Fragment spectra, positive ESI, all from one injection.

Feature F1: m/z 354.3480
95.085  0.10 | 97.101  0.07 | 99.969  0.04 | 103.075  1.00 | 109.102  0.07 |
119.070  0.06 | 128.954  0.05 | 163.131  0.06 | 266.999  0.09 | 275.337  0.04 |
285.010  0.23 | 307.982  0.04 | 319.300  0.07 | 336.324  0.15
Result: By mass alone: 119.070 C5H11O3+, 109.102 C8H13+, 103.075 C5H11O2+, 97.101 C7H13+, 95.085 C7H11+. tR 27.4 min.

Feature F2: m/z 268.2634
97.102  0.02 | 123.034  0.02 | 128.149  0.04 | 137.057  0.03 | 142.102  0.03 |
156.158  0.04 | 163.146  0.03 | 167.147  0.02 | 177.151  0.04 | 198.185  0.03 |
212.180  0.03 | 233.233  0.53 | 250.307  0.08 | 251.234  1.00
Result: Best ion formula, uncertain: C17H34NO+. tR 27.5 min.

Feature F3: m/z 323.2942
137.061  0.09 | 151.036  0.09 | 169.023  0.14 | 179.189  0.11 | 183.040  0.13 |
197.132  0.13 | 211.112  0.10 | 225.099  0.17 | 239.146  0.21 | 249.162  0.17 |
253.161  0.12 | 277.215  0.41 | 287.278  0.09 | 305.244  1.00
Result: Best ion formula, uncertain: C21H39O2+. A better scan would help confirm this. Some main peaks are unassigned, so the spectrum may be mixed. tR 27.6 min.

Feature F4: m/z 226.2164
95.085  0.04 C7H11+ (loss of C7H17NO) | 97.101  0.03 C7H13+ (loss of C7H15NO) | 109.101  0.03 C8H13+ (loss of C6H15NO) | 111.116  0.03 C8H15+ (loss of C6H13NO) | 114.091  0.04 C6H12NO+ (loss of C8H16) |
128.107  0.04 C7H14NO+ (loss of C7H14) | 135.117  0.06 | 167.154  0.03 | 173.132  0.05 | 191.179  0.27 C14H23+ (loss of H2O + NH3) |
208.169  0.05 | 209.153  0.04 | 209.190  0.23 C14H25O+ (loss of NH3) | 226.217  1.00 C14H28NO+ precursor
Result: Tentatively the lipid FA 14:1 amide (C14H27NO, [M+H]+). (p = 0.55). tR 27.7 min.

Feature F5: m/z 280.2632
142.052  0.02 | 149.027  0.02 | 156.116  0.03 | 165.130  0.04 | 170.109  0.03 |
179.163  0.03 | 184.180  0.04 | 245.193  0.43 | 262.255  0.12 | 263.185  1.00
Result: Ion formula C18H34NO+; adduct and structure open. A better scan would help confirm this. Some main peaks are unassigned, so the spectrum may be mixed. tR 27.9 min.

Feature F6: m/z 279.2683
95.085  0.04 C7H11+ (loss of C12H24O) | 97.101  0.06 C7H13+ (loss of C12H22O) | 109.101  0.04 C8H13+ (loss of C11H22O) | 111.117  0.04 C8H15+ (loss of C11H20O) | 121.101  0.02 C9H13+ (loss of C10H22O) |
123.117  0.03 C9H15+ (loss of C10H20O) | 125.133  0.02 C9H17+ (loss of C10H18O) | 135.117  0.04 C10H15+ (loss of C9H20O) | 137.133  0.02 C10H17+ (loss of C9H18O) | 149.133  0.03 C11H17+ (loss of C8H18O) |
163.148  0.03 C12H19+ (loss of C7H16O) | 177.164  0.02 C13H21+ (loss of C6H14O) | 261.258  0.16 C19H33+ (loss of H2O) | 279.268  1.00 C19H35O+ precursor
Result: Tentatively the lipid FA 19:1 (C19H36O2, [M+H-H2O]+). (p = 0.52). tR 27.9 min.

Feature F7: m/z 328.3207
95.085  0.11 C7H11+ | 97.101  0.06 C7H13+ | 109.101  0.08 C8H13+ | 111.117  0.03 | 123.117  0.05 C9H15+ |
137.132  0.02 | 156.175  0.02 | 212.237  0.03 | 267.268  0.05 C18H35O+ (loss of C2H7NO) | 310.311  0.33 C20H40NO+ (loss of H2O) |
311.294  0.91 C20H39O2+ (loss of NH3) | 328.322  1.00 C20H42NO2+ precursor
Result: Likely NAE 18:0, CCCCCCCCCCCCCCCCCC(=O)NCCO or a close isomer (C20H41NO2, [M+H]+). Likely class: Organonitrogen compounds. (p = 0.70). tR 28.0 min.
Chance of each structure for C20H41NO2 [M+H]+: NAE 18:0, CCCCCCCCCCCCCCCCCC(=O)NCCO (0.70) | something else (0.30)

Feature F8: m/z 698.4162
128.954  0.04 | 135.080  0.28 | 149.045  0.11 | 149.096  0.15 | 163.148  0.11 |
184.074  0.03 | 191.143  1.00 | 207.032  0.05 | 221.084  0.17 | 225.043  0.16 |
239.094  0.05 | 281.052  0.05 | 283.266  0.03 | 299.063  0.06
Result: By mass alone: 163.148 C12H19+, 149.096 C10H13O+, 135.080 C9H11O+. tR 28.9 min.

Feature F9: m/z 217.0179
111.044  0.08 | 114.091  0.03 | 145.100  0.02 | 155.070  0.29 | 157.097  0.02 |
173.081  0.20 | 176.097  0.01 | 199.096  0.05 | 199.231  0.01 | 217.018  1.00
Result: By mass alone: 111.044 C6H7O2+. tR 28.9 min.

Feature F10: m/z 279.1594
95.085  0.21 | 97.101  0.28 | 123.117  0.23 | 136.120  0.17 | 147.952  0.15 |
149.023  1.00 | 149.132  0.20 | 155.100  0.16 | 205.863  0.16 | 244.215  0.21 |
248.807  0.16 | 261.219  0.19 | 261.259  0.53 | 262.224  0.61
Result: C16H23O4+; most likely C16H22O4 as [M+H]+. No structure assigned. tR 29.0 min.

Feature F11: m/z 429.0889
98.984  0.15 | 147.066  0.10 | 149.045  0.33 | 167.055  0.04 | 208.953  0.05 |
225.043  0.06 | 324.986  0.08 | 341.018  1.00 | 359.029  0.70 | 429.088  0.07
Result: Likely siloxane background ion. (p = 0.95). tR 29.1 min.

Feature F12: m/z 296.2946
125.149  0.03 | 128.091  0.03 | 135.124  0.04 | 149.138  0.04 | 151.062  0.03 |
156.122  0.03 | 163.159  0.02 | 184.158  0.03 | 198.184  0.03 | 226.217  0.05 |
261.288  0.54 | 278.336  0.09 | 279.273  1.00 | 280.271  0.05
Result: Best ion formula, uncertain: C19H38NO+. Some main peaks are unassigned, so the spectrum may be mixed. tR 29.3 min.

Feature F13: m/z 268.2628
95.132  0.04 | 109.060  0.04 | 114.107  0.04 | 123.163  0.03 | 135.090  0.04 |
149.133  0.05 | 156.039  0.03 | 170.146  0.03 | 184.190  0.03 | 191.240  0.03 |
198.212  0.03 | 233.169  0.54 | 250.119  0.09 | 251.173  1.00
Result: Ion formula C17H34NO+; adduct and structure open. A better scan would help confirm this. Some main peaks are unassigned, so the spectrum may be mixed. tR 29.5 min.

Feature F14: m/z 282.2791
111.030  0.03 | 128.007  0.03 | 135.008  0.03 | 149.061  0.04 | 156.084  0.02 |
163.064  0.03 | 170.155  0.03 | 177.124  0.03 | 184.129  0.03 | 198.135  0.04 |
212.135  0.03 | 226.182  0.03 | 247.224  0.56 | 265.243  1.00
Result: Best ion formula, uncertain: C18H36NO+. Some main peaks are unassigned, so the spectrum may be mixed. tR 29.8 min.

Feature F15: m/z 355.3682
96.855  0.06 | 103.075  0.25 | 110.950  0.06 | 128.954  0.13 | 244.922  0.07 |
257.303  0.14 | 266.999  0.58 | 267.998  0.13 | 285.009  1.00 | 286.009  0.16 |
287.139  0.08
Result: Likely siloxane background ion. (p = 0.95). tR 30.0 min.

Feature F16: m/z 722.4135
191.143  0.02 C13H19O+ | 213.125  0.17 C13H18NaO+ | 532.279  0.44 | 722.414  1.00 C42H57N3NaO6+ precursor
Result: [M+Na]+ of C42H57N3O6; best candidate, uncertain: Antioxidant TH-1790, Cc1cc(C(C)(C)C)c(O)c(C)c1Cn1c(=O)n(Cc2c(C)cc(C(C)(C)C)c(O)c2C)c(=O)n(Cc2c(C)cc(C(C)(C)C)c(O)c2C)c1=O. Likely class: Benzene and substituted derivatives. (p = 0.57). tR 30.1 min.
Chance of each structure for C42H57N3O6 [M+Na]+: Antioxidant TH-1790, Cc1cc(C(C)(C)C)c(O)c(C)c1Cn1c(=O)n(Cc2c(C)cc(C(C)(C)C)c(O)c2C)c(=O)n(Cc2c(C)cc(C(C)(C)C)c(O)c2C)c1=O (0.57) | CCc1cc(Cn2c(=O)n(Cc3cc(CC)c(O)c(C(C)(C)C)c3)c(=O)n(Cc3cc(CC)c(O)c(C(C)(C)C)c3)c2=O)cc(C(C)(C)C)c1O (0.04) | CC(C)c1cc(Cn2c(=O)n(Cc3cc(C(C)C)c(O)c(C(C)C)c3)c(=O)n(Cc3cc(C(C)C)c(O)c(C(C)C)c3)c2=O)cc(C(C)C)c1O (0.04) | something else (0.35)

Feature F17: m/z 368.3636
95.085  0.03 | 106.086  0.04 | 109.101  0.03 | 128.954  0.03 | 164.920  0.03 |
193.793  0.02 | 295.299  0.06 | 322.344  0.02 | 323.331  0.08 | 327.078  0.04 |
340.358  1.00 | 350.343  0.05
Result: Ranked ion formulas (unconfirmed): C22H46N3O+ 0.08. tR 30.3 min.

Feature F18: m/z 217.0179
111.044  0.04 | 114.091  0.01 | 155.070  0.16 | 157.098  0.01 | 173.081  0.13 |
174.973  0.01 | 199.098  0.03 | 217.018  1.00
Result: By mass alone: 111.044 C6H7O2+. tR 30.9 min.

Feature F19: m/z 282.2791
95.085  0.08 C7H11+ (loss of C11H25NO) | 97.101  0.13 C7H13+ (loss of C11H23NO) | 109.101  0.07 C8H13+ (loss of C10H23NO) | 111.117  0.10 C8H15+ (loss of C10H21NO) | 114.091  0.11 C6H12NO+ (loss of C12H24) |
121.101  0.07 C9H13+ (loss of C9H23NO) | 128.107  0.08 C7H14NO+ (loss of C11H22) | 135.117  0.12 C10H15+ (loss of C8H21NO) | 142.123  0.07 C8H16NO+ (loss of C10H20) | 149.133  0.10 C11H17+ (loss of C7H19NO) |
163.148  0.07 | 247.242  0.36 C18H31+ (loss of H2O + NH3) | 265.253  0.31 C18H33O+ (loss of NH3) | 282.279  1.00 C18H36NO+ precursor
Result: Tentatively the lipid FA 18:1 amide (C18H35NO, [M+H]+). (p = 0.61). tR 31.0 min.

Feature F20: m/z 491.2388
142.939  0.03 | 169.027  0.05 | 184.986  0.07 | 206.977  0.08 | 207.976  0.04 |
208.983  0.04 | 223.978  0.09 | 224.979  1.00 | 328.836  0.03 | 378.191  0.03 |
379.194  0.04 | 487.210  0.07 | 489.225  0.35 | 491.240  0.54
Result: Best ion formula, uncertain: C25H35N2O8+. A better scan would help confirm this. tR 31.0 min.

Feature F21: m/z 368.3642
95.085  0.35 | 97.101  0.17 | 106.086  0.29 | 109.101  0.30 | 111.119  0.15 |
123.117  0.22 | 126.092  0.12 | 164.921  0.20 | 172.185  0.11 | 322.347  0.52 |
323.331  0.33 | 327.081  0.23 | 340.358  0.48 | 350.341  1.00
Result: By mass alone: 126.092 C7H12NO+, 123.117 C9H15+, 109.101 C8H13+, 106.086 C4H12NO2+, 97.101 C7H13+, 95.085 C7H11+. tR 31.6 min.

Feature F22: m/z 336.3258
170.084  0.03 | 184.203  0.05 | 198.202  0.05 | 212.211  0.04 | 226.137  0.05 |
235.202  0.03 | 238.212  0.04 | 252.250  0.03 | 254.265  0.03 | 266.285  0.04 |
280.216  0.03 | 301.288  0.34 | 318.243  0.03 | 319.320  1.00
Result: Ion formula C22H42NO+; adduct and structure open. A better scan would help confirm this. Some main peaks are unassigned, so the spectrum may be mixed. tR 31.7 min.

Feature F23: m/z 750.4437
152.007  0.03 C3H3N3NaO3+ | 184.073  0.02 C10H11NNaO+ | 185.095  0.01 | 216.123  0.01 | 219.174  0.05 C15H23O+ |
241.157  0.02 C15H22NaO+ | 314.111  0.16 C14H17N3NaO4+ | 370.173  0.08 C18H25N3NaO4+ | 532.279  0.18 | 588.341  0.02 C33H47N3NaO5+ (loss of C11H14O) |
633.464  0.01 | 650.088  0.01 | 750.445  1.00 C44H61N3NaO6+ precursor
Result: C44H61N3NaO6+; most likely C44H61N3O6 as [M+Na]+. No structure assigned. (p = 0.86). tR 32.0 min.
Chance of each structure for C44H61N3O6 [M+Na]+: CC(C)(C)c1cc(Cn2c(=O)n(Cc3cc(C(C)(C)C)c(O)c(C(C)(C)C)c3)c(=O)n(Cc3cc(C(C)(C)C)c(O)c(C(C)(C)C)c3)c2=O)ccc1O (0.24) | CCCCc1cc(O)ccc1Cn1c(=O)n(Cc2cc(CCCC)c(O)c(CCCC)c2)c(=O)n(Cc2cc(CCCC)c(O)c(CCCC)c2)c1=O (0.03) | something else (0.73)

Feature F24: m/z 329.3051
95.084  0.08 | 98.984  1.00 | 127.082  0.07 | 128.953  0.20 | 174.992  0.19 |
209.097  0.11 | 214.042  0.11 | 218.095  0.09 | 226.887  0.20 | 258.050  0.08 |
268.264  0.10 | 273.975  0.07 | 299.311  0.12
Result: Best ion formula, uncertain: C20H41O3+. A better scan would help confirm this. tR 32.0 min.

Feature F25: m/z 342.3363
270.316  0.03 | 296.331  0.02 | 314.342  0.75 C20H44NO+ (loss of CO) | 324.326  0.33 C21H42NO+ (loss of H2O) | 342.337  1.00 C21H44NO2+ precursor
Result: C21H44NO2+; most likely C21H43NO2 as [M+H]+. No structure assigned. (p = 0.89). tR 32.0 min.

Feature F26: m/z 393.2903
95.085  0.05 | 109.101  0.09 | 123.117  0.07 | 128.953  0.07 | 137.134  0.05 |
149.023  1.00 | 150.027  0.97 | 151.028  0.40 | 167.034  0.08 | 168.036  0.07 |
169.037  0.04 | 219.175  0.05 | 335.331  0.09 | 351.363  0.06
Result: By mass alone: 123.117 C9H15+, 109.101 C8H13+. tR 32.3 min.

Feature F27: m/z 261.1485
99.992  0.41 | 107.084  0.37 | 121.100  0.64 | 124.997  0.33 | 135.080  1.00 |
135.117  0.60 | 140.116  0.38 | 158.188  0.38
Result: Best ion formula, uncertain: C16H21O3+. A better scan would help confirm this. tR 32.3 min.

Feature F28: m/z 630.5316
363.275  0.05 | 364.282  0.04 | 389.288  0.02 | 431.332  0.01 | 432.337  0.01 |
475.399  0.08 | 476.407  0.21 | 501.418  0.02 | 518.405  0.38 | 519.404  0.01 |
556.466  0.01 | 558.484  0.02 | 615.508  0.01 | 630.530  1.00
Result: Ranked ion formulas (unconfirmed): C36H72NO7+ 0.30. tR 32.5 min.

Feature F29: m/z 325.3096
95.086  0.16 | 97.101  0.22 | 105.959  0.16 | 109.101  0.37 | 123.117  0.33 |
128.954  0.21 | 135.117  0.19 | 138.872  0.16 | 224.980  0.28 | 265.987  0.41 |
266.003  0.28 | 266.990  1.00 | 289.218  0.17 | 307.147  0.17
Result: Best ion formula, uncertain: C21H41O2+. tR 32.6 min.

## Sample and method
Organism: Homo sapiens
Acquired on: LTQ Orbitrap Velos
Study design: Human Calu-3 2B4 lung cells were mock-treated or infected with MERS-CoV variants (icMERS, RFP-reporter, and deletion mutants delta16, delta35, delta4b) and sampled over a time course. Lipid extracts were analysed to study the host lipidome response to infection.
Material: Calu-3 2B4 cells
Treatment: MERS-CoV delta16 mutant infection
Time: 18 hours
Method: lipidomics, positive mode
Data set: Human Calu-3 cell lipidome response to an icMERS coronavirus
